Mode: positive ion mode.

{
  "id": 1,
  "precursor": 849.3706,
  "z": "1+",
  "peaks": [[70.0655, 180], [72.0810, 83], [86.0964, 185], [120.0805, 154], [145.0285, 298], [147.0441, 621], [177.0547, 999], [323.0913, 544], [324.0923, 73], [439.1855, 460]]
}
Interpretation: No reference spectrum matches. Formula: undetermined. Low-mass fragments fit 86.0964 C5H12N+, 72.0810 C4H10N+, 70.0655 C4H8N+. RT 210 s.

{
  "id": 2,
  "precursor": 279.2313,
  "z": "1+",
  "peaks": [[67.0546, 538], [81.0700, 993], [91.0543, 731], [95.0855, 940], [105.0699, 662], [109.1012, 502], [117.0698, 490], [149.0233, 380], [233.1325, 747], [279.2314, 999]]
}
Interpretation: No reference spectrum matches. Formula: undetermined. Low-mass fragments fit 109.1012 C8H13+, 105.0699 C8H9+, 95.0855 C7H11+, 91.0543 C7H7+, 81.0700 C6H9+, 67.0546 C5H7+. RT 223 s.

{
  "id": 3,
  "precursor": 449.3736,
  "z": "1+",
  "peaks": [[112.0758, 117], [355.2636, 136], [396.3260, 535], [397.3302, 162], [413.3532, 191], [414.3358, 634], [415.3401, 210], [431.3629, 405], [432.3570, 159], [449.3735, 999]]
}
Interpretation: Ion C27H49N2O3+, likely [M+H]+ of C27H48N2O3; structure open. Likely class: Steroids and steroid derivatives. RT 232 s.
Peak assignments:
  112.0758 C6H10NO+
  396.3260 C27H42NO+ loss of 2 H2O + NH3
  413.3532 C27H45N2O+ loss of 2 H2O
  414.3358 C27H44NO2+ loss of H2O + NH3
  431.3629 C27H47N2O2+ loss of H2O
  449.3735 precursor
Candidates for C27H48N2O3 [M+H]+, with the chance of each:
  0.05 CC(CCC(=O)NCCCN)C1CCC2C3CCC4CC(O)CCC4(C)C3CC(O)C12C (in silico)
  0.05 CC(CCC(=O)NCCCN)C1CCC2C3CC(O)C4CC(O)CCC4(C)C3CCC12C (in silico)
  0.90 other

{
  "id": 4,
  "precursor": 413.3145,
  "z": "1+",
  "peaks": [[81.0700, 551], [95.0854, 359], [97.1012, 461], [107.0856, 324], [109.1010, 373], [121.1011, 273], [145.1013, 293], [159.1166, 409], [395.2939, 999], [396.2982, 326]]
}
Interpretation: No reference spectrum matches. Formula: undetermined. Low-mass fragments fit 159.1166 C12H15+, 145.1013 C11H13+, 121.1011 C9H13+, 109.1010 C8H13+, 107.0856 C8H11+, 97.1012 C7H13+, 95.0854 C7H11+, 81.0700 C6H9+. RT 267 s.

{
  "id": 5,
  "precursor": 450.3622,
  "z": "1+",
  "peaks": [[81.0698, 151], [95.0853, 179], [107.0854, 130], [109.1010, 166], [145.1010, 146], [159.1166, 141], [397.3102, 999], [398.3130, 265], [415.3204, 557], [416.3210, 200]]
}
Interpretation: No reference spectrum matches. Formula: undetermined. Low-mass fragments fit 159.1166 C12H15+, 145.1010 C11H13+, 109.1010 C8H13+, 107.0854 C8H11+, 95.0853 C7H11+, 81.0698 C6H9+. RT 270 s.

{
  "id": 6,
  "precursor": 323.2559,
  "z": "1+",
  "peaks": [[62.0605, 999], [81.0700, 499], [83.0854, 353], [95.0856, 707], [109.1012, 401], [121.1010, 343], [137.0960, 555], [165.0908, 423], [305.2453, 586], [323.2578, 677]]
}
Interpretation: Composition C20H35O3+; not identified further. RT 287 s.
Peak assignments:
  81.0700 C6H9+
  83.0854 C6H11+
  95.0856 C7H11+
  109.1012 C8H13+
  121.1010 C9H13+
  137.0960 C9H13O+ loss of C11H22O2
  165.0908 C10H13O2+ loss of C10H22O
  323.2578 precursor

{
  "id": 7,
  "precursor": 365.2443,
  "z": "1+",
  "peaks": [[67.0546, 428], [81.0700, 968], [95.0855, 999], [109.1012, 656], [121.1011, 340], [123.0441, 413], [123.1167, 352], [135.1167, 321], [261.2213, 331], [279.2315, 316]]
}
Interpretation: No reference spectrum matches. Formula candidates: C20H33N2O4+ (100% of fragment height); C18H38O5P+ (96% of fragment height). Low-mass fragments fit 135.1167 C10H15+, 123.1167 C9H15+, 121.1011 C9H13+, 109.1012 C8H13+, 95.0855 C7H11+, 81.0700 C6H9+, 67.0546 C5H7+. RT 307 s.

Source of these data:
Sample origin: Mus musculus
Acquired on: Q Exactive
Method: C18 UHPLC, Q Exactive, positive mode
Material: feces
Strain: C57BL/6N
Dataset: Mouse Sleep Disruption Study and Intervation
